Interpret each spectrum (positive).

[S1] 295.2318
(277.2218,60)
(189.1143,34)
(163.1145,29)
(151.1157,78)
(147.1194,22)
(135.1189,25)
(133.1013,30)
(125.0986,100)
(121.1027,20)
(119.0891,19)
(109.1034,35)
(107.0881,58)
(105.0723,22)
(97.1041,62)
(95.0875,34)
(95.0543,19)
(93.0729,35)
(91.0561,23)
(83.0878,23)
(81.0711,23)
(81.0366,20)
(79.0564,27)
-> Precursor loses H2O to 277.2218. Retention 368 s.

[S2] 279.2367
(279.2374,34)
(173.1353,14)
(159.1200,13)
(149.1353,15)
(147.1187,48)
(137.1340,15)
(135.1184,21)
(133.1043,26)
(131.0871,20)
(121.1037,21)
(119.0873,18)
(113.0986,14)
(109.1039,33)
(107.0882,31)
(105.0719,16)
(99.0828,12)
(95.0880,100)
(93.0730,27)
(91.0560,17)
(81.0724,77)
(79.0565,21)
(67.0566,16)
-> No annotation. Retention 380 s.

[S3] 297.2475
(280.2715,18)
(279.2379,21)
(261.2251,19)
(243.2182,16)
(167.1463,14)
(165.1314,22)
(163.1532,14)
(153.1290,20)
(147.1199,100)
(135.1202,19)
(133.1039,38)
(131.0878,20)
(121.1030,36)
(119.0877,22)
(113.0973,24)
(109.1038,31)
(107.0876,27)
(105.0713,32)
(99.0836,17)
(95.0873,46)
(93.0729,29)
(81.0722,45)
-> Precursor loses H2O to 279.2379, 2 H2O to 261.2251. Retention 380 s.

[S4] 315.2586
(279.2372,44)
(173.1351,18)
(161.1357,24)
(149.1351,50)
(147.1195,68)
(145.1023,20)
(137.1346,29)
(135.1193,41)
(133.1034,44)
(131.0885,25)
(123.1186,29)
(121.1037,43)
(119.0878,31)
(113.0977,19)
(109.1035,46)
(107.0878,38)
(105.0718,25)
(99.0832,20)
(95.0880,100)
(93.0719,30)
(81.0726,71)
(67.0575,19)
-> Precursor loses 2 H2O to 279.2372. Retention 380 s.

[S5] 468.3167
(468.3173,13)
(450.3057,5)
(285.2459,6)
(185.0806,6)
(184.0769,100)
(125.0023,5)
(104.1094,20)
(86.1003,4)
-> Tentative formulas, best first: C26H46NO4S+ 0.11. Retention 386 s.

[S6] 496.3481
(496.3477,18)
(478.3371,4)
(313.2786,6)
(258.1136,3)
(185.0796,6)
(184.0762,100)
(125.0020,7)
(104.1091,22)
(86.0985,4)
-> Tentative formulas, best first: C24H50NO9+ 0.83; C28H50NO4S+ 0.09. Retention 423 s.

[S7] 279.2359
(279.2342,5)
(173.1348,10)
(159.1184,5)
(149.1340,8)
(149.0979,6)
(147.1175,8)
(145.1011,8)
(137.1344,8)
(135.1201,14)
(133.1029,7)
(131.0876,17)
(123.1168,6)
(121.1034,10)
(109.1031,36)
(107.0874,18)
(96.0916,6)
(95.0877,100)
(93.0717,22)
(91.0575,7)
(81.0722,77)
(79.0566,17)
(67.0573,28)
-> Unassigned. Retention 427 s.

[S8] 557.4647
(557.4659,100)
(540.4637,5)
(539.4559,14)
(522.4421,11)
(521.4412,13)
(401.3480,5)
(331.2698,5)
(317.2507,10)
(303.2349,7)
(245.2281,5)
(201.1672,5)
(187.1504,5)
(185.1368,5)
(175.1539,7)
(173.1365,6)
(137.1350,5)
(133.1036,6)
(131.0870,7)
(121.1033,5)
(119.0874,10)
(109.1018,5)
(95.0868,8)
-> Precursor loses H2O to 539.4559, 2 H2O to 521.4412. Fragments with one fitting formula: 109.1018 C8H13+. Retention 427 s.

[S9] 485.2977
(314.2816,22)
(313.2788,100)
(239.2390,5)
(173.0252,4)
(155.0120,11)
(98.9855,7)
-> Tentative composition C24H47NaO6P+. Another ion of the same compound would help confirm this. Some main peaks are unassigned, so the spectrum may be mixed. Retention 430 s.

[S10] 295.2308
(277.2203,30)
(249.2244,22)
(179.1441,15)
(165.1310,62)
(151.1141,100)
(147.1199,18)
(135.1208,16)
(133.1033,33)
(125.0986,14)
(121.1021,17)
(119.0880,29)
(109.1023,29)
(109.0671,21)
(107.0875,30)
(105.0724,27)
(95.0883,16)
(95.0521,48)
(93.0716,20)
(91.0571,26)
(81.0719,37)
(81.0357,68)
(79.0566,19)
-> Precursor loses H2O to 277.2203, CH2O2 to 249.2244. Retention 440 s.

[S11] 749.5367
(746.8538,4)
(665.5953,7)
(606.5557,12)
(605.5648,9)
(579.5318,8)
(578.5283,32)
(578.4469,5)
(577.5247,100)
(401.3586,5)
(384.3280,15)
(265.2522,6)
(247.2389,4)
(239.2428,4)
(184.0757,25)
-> Tentative composition C40H78O10P+. This scan alone may not settle the call. Retention 576 s.

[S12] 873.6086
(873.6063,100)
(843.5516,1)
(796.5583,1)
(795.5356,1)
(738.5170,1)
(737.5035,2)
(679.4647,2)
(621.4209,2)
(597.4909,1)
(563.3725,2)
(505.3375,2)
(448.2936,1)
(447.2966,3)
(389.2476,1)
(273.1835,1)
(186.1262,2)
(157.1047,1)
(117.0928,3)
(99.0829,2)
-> Tentative composition C50H86N2O8P+. This scan alone may not settle the call. Retention 646 s.

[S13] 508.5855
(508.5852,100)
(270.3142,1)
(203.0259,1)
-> Ion formula C35H74N+; adduct and structure open. This scan alone may not settle the call. (p = 0.93). Retention 651 s.
Peak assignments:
  508.5852: C35H74N+ precursor
  270.3142: C18H40N+

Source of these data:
Source given for the study: food metagenome
Acquired on: maXis
Method: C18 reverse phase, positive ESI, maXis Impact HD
Extract: ethanol-water
Material: food
Title: GFOP - Food - Plate1-26;28
Keywords: Food, Global FoodOmics, GFOP, Beverage
